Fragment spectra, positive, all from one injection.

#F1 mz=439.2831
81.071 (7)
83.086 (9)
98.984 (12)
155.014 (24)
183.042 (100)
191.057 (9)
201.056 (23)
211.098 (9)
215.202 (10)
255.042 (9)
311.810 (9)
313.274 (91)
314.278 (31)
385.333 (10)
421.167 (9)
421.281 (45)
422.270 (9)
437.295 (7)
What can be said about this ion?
Ion formula probably C21H44O7P+. Likely class: Glycerophospholipids. Estimated probability 0.66. Observed at 517 s.
Peaks:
313.274 C19H37O3+
183.042 C5H12O5P+
98.984 H4O4P+
83.086 C6H11+
81.071 C6H9+
Structure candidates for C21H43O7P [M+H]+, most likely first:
CCCCCCCCCCCCCCCC(=O)OCC(O)COP(=O)(O)OCC, p=0.40
CCCCCCCCCCCCCCCC(=O)OCC(O)COP(=O)(OC)OC, p=0.14
something else, p=0.46

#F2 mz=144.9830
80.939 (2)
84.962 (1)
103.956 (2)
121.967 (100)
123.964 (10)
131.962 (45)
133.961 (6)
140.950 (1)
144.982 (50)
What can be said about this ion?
Ion formula probably C5H2N2NaS+. A better scan would help confirm this. Some main peaks are unassigned, so the spectrum may be mixed. Observed at 522 s.

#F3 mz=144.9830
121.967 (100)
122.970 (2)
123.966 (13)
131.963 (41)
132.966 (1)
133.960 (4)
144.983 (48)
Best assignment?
Ion formula probably C5H2N2NaS+. A better scan would help confirm this. Some main peaks are unassigned, so the spectrum may be mixed. Observed at 517 s.

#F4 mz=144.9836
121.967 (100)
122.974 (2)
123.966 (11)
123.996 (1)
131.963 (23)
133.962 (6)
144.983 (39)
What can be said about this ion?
Ion formula probably C5H2N2NaS+. A better scan would help confirm this. Some main peaks are unassigned, so the spectrum may be mixed. Observed at 521 s.

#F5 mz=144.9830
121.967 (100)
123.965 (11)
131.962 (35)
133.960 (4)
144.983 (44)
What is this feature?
Ion formula probably C5H2N2NaS+. A better scan would help confirm this. Some main peaks are unassigned, so the spectrum may be mixed. Observed at 526 s.

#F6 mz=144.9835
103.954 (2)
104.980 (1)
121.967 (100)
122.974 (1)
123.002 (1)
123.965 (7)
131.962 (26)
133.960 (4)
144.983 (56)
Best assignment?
Ion formula probably C5H2N2NaS+. A better scan would help confirm this. Some main peaks are unassigned, so the spectrum may be mixed. Observed at 529 s.

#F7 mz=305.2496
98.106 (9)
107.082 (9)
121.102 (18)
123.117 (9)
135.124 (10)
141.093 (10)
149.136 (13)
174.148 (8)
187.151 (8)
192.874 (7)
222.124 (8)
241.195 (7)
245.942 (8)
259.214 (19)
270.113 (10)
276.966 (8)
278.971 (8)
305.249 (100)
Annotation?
Ion formula probably C20H33O2+. A better scan would help confirm this. Observed at 530 s.

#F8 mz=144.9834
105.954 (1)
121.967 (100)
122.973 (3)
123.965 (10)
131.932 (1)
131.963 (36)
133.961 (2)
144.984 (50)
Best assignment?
Ion formula probably C5H2N2NaS+. A better scan would help confirm this. Some main peaks are unassigned, so the spectrum may be mixed. Observed at 521 s.

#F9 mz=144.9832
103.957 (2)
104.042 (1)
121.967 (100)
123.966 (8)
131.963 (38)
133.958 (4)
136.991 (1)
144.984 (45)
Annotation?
Ion formula probably C5H2N2NaS+. A better scan would help confirm this. Some main peaks are unassigned, so the spectrum may be mixed. Observed at 520 s.

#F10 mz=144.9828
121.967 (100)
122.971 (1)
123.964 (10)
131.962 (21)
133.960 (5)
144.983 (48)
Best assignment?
Ion formula probably C5H2N2NaS+. A better scan would help confirm this. Some main peaks are unassigned, so the spectrum may be mixed. Observed at 519 s.

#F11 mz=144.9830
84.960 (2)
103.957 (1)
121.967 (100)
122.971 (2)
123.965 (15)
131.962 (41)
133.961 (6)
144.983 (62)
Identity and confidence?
Ion formula probably C5H2N2NaS+. A better scan would help confirm this. Some main peaks are unassigned, so the spectrum may be mixed. Observed at 519 s.

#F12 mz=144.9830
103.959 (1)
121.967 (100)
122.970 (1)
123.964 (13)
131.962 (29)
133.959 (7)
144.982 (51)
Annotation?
Ion formula probably C5H2N2NaS+. A better scan would help confirm this. Some main peaks are unassigned, so the spectrum may be mixed. Observed at 527 s.

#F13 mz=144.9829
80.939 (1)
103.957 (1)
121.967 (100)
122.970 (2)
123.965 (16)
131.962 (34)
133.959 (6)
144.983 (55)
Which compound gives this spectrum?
Ion formula probably C5H2N2NaS+. A better scan would help confirm this. Some main peaks are unassigned, so the spectrum may be mixed. Observed at 530 s.

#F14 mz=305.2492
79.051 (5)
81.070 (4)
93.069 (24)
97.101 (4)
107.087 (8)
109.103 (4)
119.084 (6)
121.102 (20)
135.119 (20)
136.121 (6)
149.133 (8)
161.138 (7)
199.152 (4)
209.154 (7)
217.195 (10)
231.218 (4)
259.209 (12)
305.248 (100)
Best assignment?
Ion formula probably C20H33O2+. Observed at 527 s.

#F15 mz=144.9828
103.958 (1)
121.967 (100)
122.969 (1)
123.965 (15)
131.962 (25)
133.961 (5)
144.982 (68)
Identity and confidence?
Ion formula probably C2H7ClO3P+. A better scan would help confirm this. Some main peaks are unassigned, so the spectrum may be mixed. Observed at 518 s.

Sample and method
Organism or sample type: Citrus sinensis
MS platform: maXis 4G
Study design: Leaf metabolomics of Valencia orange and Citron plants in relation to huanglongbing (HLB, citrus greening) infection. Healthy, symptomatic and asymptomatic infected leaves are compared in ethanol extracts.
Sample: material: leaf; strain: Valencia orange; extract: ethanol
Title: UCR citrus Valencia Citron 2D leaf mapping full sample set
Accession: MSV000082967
